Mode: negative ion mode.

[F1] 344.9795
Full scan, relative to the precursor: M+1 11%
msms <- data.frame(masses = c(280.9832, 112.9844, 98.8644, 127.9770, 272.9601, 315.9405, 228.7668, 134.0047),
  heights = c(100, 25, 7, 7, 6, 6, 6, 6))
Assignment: Formula candidates: C9H7N4O7P2- 0.37. RT = 17.2 min Collision energy 30.

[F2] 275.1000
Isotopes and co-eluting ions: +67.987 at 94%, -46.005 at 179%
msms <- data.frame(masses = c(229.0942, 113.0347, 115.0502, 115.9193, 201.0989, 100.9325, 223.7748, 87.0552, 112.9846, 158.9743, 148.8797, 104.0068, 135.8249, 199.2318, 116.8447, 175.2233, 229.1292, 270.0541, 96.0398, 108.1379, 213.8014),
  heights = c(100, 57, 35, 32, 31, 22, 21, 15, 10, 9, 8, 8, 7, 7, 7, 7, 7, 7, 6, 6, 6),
  label = c("C8H13N4O4- loss of CH2O2", "C4H5N2O2-", "C4H7N2O2-", NA, "C7H13N4O3- loss of C2H2O3", NA, NA, NA, NA, NA, NA, NA, NA, NA, NA, NA, NA, NA, NA, NA, NA))
Assignment: Best ion formula, uncertain: C9H15N4O6-. (p = 0.64). RT = 17.2 min Collision energy 30.

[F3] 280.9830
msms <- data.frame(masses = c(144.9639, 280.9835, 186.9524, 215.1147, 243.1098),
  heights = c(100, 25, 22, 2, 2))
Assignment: Reads as inorganic or metal-containing ion. (p = 0.80) The spectrum may be mixed. RT = 17.2 min Collision energy 30.

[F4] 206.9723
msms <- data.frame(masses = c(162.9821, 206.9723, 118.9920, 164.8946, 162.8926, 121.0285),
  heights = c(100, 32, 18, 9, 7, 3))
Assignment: Reads as inorganic or metal-containing ion. (p = 0.80). RT = 17.3 min Collision energy 30.

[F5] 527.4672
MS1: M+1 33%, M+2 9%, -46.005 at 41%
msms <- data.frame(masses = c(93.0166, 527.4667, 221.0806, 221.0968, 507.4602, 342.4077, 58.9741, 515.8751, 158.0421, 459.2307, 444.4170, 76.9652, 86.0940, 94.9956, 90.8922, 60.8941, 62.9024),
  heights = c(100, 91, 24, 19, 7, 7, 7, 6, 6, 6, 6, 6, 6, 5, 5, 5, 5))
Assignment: Best ion formula, uncertain: C32H63O5-. This ion alone may not settle the call. RT = 17.3 min Collision energy 30.

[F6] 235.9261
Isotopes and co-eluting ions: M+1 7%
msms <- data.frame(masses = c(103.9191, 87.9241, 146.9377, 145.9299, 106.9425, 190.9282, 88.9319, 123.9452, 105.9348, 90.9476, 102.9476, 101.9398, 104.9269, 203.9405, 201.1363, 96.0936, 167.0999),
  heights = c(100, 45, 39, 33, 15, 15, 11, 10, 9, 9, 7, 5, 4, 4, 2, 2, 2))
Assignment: Reads as inorganic or metal-containing ion. (p = 0.80). RT = 17.3 min Collision energy 30.

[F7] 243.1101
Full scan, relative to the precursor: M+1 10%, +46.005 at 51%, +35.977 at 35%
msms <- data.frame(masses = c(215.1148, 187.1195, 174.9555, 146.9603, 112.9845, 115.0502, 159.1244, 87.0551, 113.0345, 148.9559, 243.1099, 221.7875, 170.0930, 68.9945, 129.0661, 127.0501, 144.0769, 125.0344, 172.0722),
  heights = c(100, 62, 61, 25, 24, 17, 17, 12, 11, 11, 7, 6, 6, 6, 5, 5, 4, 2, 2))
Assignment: Probably not a sample metabolite as such: magnesium adduct ion, MgC11H15N4O-. (p = 0.50). RT = 17.3 min Collision energy 30.

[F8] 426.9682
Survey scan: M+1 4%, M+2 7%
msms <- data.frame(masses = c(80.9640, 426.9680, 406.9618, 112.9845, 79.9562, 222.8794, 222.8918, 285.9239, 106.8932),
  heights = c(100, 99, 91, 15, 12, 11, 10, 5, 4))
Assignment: Reads as inorganic or metal-containing ion. (p = 0.80). RT = 17.3 min Collision energy 30.

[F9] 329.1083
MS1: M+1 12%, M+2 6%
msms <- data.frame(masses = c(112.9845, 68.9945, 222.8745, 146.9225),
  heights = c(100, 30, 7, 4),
  label = c("C2F3O2-", NA, NA, NA))
Assignment: Ion C10H16F3N4O5-, likely [M+CF3COO]- of C8H16N4O3; structure open. This ion alone may not settle the call. (p = 0.83). RT = 17.3 min Collision energy 30.

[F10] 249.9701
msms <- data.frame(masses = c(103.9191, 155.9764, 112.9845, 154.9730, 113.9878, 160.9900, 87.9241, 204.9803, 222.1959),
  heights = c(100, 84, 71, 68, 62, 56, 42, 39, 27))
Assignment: Reads as inorganic or metal-containing ion. (p = 0.80) The spectrum may be mixed. RT = 17.3 min Collision energy 30.

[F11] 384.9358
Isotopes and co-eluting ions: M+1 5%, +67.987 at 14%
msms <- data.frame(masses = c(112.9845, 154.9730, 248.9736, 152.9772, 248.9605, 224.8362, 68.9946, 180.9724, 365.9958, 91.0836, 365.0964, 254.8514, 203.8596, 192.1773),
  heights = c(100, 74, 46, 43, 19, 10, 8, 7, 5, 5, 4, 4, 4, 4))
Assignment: Reads as inorganic or metal-containing ion. (p = 0.80). RT = 17.3 min Collision energy 30.

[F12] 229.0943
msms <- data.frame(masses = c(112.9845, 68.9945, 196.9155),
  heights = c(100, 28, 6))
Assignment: Best ion formula, uncertain: C8H13N4O4-. This ion alone may not settle the call. Some main peaks are unassigned, so the spectrum may be mixed. The spectrum may be mixed. RT = 17.3 min Collision energy 30.

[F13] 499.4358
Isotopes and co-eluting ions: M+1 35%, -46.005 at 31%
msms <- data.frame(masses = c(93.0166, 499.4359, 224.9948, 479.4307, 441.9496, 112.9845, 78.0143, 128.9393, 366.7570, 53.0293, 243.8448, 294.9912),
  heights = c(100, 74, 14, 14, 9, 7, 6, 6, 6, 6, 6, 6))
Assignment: Ion formula C30H59O5-; adduct and structure open. This ion alone may not settle the call. Some main peaks are unassigned, so the spectrum may be mixed. RT = 17.3 min Collision energy 30.

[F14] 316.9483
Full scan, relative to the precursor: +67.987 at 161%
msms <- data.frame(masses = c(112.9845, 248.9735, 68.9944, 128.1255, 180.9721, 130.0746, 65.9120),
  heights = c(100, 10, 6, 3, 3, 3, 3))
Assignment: Reads as inorganic or metal-containing ion. (p = 0.80). RT = 17.3 min Collision energy 30.

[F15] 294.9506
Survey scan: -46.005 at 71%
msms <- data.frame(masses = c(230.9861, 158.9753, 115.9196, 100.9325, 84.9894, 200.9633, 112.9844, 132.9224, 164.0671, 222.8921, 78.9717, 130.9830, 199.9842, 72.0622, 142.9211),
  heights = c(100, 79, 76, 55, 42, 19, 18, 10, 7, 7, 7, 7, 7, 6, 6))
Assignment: Reads as inorganic or metal-containing ion. (p = 0.80). RT = 17.3 min Collision energy 30.

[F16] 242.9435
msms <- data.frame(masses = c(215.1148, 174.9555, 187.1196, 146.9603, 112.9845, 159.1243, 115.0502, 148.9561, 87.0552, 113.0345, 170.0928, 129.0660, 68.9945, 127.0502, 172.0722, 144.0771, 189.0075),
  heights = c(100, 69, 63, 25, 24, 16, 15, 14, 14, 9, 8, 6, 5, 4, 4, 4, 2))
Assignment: Unassigned. The spectrum may be mixed. RT = 17.3 min Collision energy 30.

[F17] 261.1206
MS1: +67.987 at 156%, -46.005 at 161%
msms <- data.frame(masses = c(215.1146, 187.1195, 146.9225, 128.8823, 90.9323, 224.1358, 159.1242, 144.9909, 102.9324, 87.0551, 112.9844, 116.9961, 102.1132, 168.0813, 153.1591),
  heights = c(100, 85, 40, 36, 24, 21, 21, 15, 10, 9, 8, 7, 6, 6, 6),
  label = c("C8H15N4O3- loss of CH2O2", "C7H15N4O2- loss of C2H2O3", NA, NA, NA, NA, "C6H15N4O-", NA, NA, NA, NA, NA, NA, NA, NA))
Assignment: Best ion formula, uncertain: C9H17N4O5-. (p = 0.71). RT = 17.3 min Collision energy 30.

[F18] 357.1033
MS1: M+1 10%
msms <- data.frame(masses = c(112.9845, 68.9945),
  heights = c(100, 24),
  label = c("C2H2NaO4-", NA))
Assignment: Best ion formula, uncertain: C11H18N4NaO8-. This ion alone may not settle the call. (p = 0.53). RT = 17.3 min Collision energy 30.

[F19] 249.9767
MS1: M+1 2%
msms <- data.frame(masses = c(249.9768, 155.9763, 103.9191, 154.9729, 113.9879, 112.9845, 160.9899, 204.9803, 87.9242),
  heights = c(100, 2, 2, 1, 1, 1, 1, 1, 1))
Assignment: Reads as inorganic or metal-containing ion. (p = 0.80). RT = 17.3 min Collision energy 30.

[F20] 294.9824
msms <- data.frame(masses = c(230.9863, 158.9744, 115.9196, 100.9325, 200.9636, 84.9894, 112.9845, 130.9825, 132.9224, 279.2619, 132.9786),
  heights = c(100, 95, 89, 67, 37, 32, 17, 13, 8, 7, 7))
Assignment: Reads as inorganic or metal-containing ion. (p = 0.80). RT = 17.3 min Collision energy 30.

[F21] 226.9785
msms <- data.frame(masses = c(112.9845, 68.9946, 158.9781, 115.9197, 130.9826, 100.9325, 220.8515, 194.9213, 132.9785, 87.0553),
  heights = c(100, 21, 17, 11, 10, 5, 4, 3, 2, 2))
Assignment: Reads as inorganic or metal-containing ion. (p = 0.80). RT = 17.3 min Collision energy 30.

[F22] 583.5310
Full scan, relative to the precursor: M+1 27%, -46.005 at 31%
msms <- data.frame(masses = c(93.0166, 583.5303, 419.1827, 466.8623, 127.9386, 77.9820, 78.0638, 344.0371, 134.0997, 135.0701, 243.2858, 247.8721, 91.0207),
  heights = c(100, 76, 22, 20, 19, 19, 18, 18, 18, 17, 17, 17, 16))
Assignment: Best ion formula, uncertain: C36H71O5-. This ion alone may not settle the call. Some main peaks are unassigned, so the spectrum may be mixed. RT = 17.3 min Collision energy 30.

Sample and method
MS platform: Thermo Q Exactive HF-X Orbitrap
Preparation in this study: Plasma fractionated by FPLC (Superose 6); lipids extracted with MTBE/methanol/water with SPLASH internal standard; reversed-phase C30 LC-MS, Q Exactive HF-X, polarity switching, 200-1400 m/z.
This injection: run type: pooled QC; method: reversed phase C30, polarity switching; material: Blood (plasma); sample source: Plasma VLDL Fraction; chromatography: Reversed phase; Thermo Accucore C30 (150 x 2.1 mm, 2.6 µm)
Title: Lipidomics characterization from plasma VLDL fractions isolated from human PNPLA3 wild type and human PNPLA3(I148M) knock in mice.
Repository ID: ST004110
